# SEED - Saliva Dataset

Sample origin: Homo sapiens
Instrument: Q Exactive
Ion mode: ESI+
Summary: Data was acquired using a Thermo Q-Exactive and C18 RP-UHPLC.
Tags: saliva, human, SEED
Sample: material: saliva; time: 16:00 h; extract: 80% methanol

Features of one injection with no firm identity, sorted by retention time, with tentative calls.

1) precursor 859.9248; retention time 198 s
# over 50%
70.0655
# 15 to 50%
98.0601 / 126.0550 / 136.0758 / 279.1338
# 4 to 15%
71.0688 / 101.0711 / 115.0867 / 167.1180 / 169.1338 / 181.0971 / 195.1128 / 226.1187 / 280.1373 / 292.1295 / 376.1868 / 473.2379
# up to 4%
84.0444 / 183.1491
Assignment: Fragments with one fitting formula: 169.1338 C9H17N2O+, 136.0758 C8H10NO+, 115.0867 C5H11N2O+, 98.0601 C5H8NO+, 70.0655 C4H8N+. Formula: undetermined. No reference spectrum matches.

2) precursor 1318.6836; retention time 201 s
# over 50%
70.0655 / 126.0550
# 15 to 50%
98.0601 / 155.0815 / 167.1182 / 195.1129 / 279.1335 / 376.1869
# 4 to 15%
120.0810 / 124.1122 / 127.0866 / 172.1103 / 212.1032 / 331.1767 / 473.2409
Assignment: Fragments with one fitting formula: 167.1182 C9H15N2O+, 126.0550 C6H8NO2+, 124.1122 C8H14N+, 98.0601 C5H8NO+, 70.0655 C4H8N+. Formula: undetermined. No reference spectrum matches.

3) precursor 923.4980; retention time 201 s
# over 50%
70.0655 [C4H8N+]
# 15 to 50%
84.0444 [C4H6NO+] / 101.0709 [C4H9N2O+] / 155.0816 [C7H11N2O2+] / 263.1392 [C14H19N2O3+]
# 4 to 15%
98.0597 [C5H8NO+] / 115.0865 [C5H11N2O+] / 120.0808 [C8H10N+] / 126.0548 [C6H8NO2+] / 127.0867 [C6H11N2O+] / 136.0763 [C8H10NO+] / 166.0859 [C9H12NO2+] / 181.0977 [C9H13N2O2+] / 226.1193 [C10H16N3O3+] / 305.1599 / 323.1716 / 585.3080
# up to 4%
183.1498 / 198.1243 / 211.1451
Assignment: Likely formula C45H66N10O11 ([M+H]+, ion C45H67N10O11+). Likely class: Polypeptides.

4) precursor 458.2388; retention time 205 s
# over 50%
70.0655 [C4H8N+]
# 15 to 50%
120.0807 [C8H10N+] / 127.0866 [C6H11N2O+] / 155.0816 [C7H11N2O2+] / 172.1083 [C7H14N3O2+] / 212.1024 [C9H14N3O3+] / 232.0707 [C11H10N3O3+] / 331.1767 [C17H23N4O3+ (C6H9NO2 lost)]
# 4 to 15%
72.0811 [C4H10N+] / 86.0967 [C5H12N+] / 87.0442 [C4H7O2+] / 89.0598 / 181.1336 [C10H17N2O+] / 259.1135 / 302.1497 [C16H20N3O3+ (C7H12N2O2 lost)] / 359.1725 [C18H23N4O4+ (C5H9NO lost)] / 384.9335 / 385.2243 [C21H29N4O3+ (C2H3NO2 lost)] / 430.2446 [C22H32N5O4+ (CO lost)] / 458.2390 [C23H32N5O5+ (precursor)]
# up to 4%
133.0857 / 175.1525 / 177.1031 / 259.1453 / 378.8141
Assignment: Likely formula C23H31N5O5 ([M+H]+, ion C23H32N5O5+). Likely class: Carboxylic acids and derivatives.
Candidates for C23H31N5O5 [M+H]+, with the chance of each: CC(C)C1NC(=O)C(Cc2ccccc2)NC(=O)CNC(=O)C2CCCN2C(=O)CNC1=O (in silico): 0.09; CC(C)C1NC(=O)C(Cc2ccccc2)NC(=O)CNC(=O)CNC(=O)C2CCCN2C1=O (in silico): 0.05; not listed: 0.86

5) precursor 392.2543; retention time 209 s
# over 50%
86.0965 [C5H12N+] / 120.0807 [C8H10N+]
# 15 to 50%
70.0654 [C4H8N+] / 110.0716 [C5H8N3+] / 233.1648 [C14H21N2O+ (C7H13NO3 lost)]
# 4 to 15%
148.0601 [C5H10NO4+] / 149.0234 [C8H5O3+] / 183.1493 [C10H19N2O+] / 187.1078 [C8H15N2O3+] / 211.1447 [C11H19N2O2+ (C10H15NO2 lost)] / 261.1600 [C15H21N2O2+ (C6H13NO2 lost)]
# up to 4%
55.0202 / 72.0810 / 271.1416
Assignment: Tentatively Leu-Phe-Ile, CCC(C)C(NC(=O)C(Cc1ccccc1)NC(=O)C(N)CC(C)C)C(=O)O or a related isomer (C21H33N3O4, [M+H]+).
Candidates for C21H33N3O4 [M+H]+, with the chance of each: Ile-Phe-Ile, CCC(C)C(N)C(=O)NC(Cc1ccccc1)C(=O)NC(C(=O)O)C(C)CC: 0.09; Leu-Phe-Ile, CCC(C)C(NC(=O)C(Cc1ccccc1)NC(=O)C(N)CC(C)C)C(=O)O: 0.07; Leu-Phe-Leu, CC(C)CC(N)C(=O)NC(Cc1ccccc1)C(=O)NC(CC(C)C)C(=O)O: 0.05; Ile-Phe-Leu, CCC(C)C(N)C(=O)NC(Cc1ccccc1)C(=O)NC(CC(C)C)C(=O)O: 0.03; not listed: 0.76

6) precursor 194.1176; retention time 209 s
# over 50%
135.0440 [C8H7O2+ (C3H9N lost)] / 194.1175 [C11H16NO2+ (precursor)]
# 15 to 50%
58.0656 [C3H8N+ (C8H8O2 lost)]
# 4 to 15%
107.0854 [C8H11+ (C3H5NO2 lost)]
# up to 4%
105.0700 / 107.0491
Assignment: Tentatively (4-carboxyphenyl)methyl-trimethylazanium, C[N+](C)(C)Cc1ccc(C(=O)O)cc1 (C11H16NO2, [M]+).
Candidates for C11H16NO2 [M]+, with the chance of each: (4-carboxyphenyl)methyl-trimethylazanium, C[N+](C)(C)Cc1ccc(C(=O)O)cc1: 0.57; (3-carboxyphenyl)methyl-trimethylazanium, C[N+](C)(C)Cc1cccc(C(=O)O)c1: 0.06; not listed: 0.37

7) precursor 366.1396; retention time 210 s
# over 50%
138.0550 [C7H8NO2+]
# 15 to 50%
70.0655 [C4H8N+] / 126.0549 [C6H8NO2+] / 168.0654 [C8H10NO3+ (C6H14O7 lost)] / 186.0760 [C8H12NO4+ (C6H12O6 lost)] / 204.0864 [C8H14NO5+ (C6H10O5 lost)]
# 4 to 15%
84.0445 [C4H6NO+] / 98.0602 [C5H8NO+] / 116.0707 [C5H10NO2+] / 144.0655 [C6H10NO3+]
# up to 4%
86.0965 / 181.1152 / 195.1126
Assignment: Tentatively Gal.beta.1-4GlcNAc, CC(=O)NC1C(O)OC(CO)C(OC2OC(CO)C(O)C(O)C2O)C1O or a related isomer (C14H25NO11, [M+H-H2O]+). Likely class: Organooxygen compounds.
Candidates for C14H25NO11 [M+H-H2O]+, with the chance of each: Gal.beta.1-4GlcNAc, CC(=O)NC1C(O)OC(CO)C(OC2OC(CO)C(O)C(O)C2O)C1O: 0.63; Glycan Lacto-N-biose, CC(=O)NC1C(O)OC(CO)C(O)C1OC1OC(CO)C(O)C(O)C1O: 0.06; not listed: 0.31

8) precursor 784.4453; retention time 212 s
# over 50%
70.0655 [C4H8N+] / 136.0757 [C8H10NO+]
# 15 to 50%
193.0973 [C10H13N2O2+] / 279.1336 [C14H19N2O4+]
# 4 to 15%
84.0445 [C4H6NO+] / 115.0865 [C5H11N2O+] / 127.0866 [C6H11N2O+] / 137.0796 / 155.0815 [C7H11N2O2+] / 183.1492 [C10H19N2O+] / 211.1439 [C11H19N2O2+] / 221.0928 [C11H13N2O3+] / 233.1297 [C13H17N2O2+]
# up to 4%
71.0687 / 101.0710 / 119.0492 / 278.1139 / 310.2122
Assignment: Ion formula probably C36H62N7O12+. This scan alone may not settle the call.

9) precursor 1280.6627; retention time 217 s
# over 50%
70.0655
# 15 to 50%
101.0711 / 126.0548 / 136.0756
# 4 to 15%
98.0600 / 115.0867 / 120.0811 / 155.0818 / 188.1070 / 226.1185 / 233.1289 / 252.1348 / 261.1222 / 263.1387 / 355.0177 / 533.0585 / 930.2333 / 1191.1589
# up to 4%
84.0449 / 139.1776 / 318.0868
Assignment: Fragments with one fitting formula: 155.0818 C7H11N2O2+, 115.0867 C5H11N2O+, 101.0711 C4H9N2O+, 70.0655 C4H8N+. Formula: undetermined. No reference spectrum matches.

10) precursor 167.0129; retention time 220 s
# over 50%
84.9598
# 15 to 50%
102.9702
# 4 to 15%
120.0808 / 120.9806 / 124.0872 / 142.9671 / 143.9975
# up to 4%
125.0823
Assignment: Reads as calcium adduct ion (CaC5H7N2O2+).

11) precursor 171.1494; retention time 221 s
# over 50%
72.0447 [C3H6NO+ (C6H13N lost)] / 89.0710 [C3H9N2O+ (C6H10 lost)] / 171.1492 [C9H19N2O+ (precursor)]
# 15 to 50%
83.0856 [C6H11+ (C3H8N2O lost)] / 148.9772
# 4 to 15%
55.0548 [C4H7+ (C5H12N2O lost)] / 88.9527 / 130.9662 / 148.0186
Assignment: Likely formula C9H18N2O ([M+H]+, ion C9H19N2O+).
Candidates for C9H18N2O [M+H]+, with the chance of each: 3-Cyclohexyl-1,1-dimethylurea, CN(C)C(=O)NC1CCCCC1: 0.14; not listed: 0.86

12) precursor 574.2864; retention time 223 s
# over 50%
86.0967 [C5H12N+] / 120.0809 [C8H10N+]
# 15 to 50%
70.0655 [C4H8N+] / 121.0842
# 4 to 15%
69.0380 / 99.0442 [C5H7O2+] / 138.9253 / 159.0652 [C7H11O4+] / 173.1290 / 201.1249 / 233.1660 / 260.7570 / 301.0300 / 324.1276 [C12H22NO9+] / 375.7981
Assignment: Ion formula probably C27H44NO12+. This scan alone may not settle the call.

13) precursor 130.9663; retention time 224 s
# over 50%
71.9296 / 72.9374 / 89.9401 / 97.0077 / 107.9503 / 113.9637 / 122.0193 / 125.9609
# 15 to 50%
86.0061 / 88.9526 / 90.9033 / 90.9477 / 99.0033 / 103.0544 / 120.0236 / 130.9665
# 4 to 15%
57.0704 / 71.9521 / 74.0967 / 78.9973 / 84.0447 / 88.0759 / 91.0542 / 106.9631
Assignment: Reads as iron adduct ion (FeC2H5NO2+).

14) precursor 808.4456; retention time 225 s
# over 50%
86.0965 [C5H12N+] / 120.0808 [C8H10N+]
# 15 to 50%
199.0713 [C8H11N2O4+] / 233.1649 [C14H21N2O+] / 261.1595 [C15H21N2O2+] / 312.1549 [C14H22N3O5+]
# 4 to 15%
102.0549 [C4H8NO2+] / 173.1287 [C8H17N2O2+] / 181.0606 [C8H9N2O3+] / 199.1806 [C11H23N2O+] / 201.1232 [C9H17N2O3+] / 217.0824 / 227.1762 [C12H23N2O2+] / 243.1336 [C11H19N2O4+] / 266.1496 [C13H20N3O3+] / 330.1643 / 348.1916 / 459.2237
# up to 4%
171.0765 / 219.1343 / 285.1432 / 374.2440 / 477.2346
Assignment: Likely formula C38H61N7O12 ([M+H]+, ion C38H62N7O12+).

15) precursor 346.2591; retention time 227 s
# over 50%
60.0448 [C2H6NO+]
# 4 to 15%
160.1337 [C8H18NO2+ (C10H18O3 lost)] / 173.1180 [C9H17O3+ (C9H19NO2 lost)] / 346.2586 [C18H36NO5+ (precursor)]
# up to 4%
139.1117 / 211.1330 / 232.1542
Assignment: Ion formula probably C18H36NO5+. This scan alone may not settle the call.
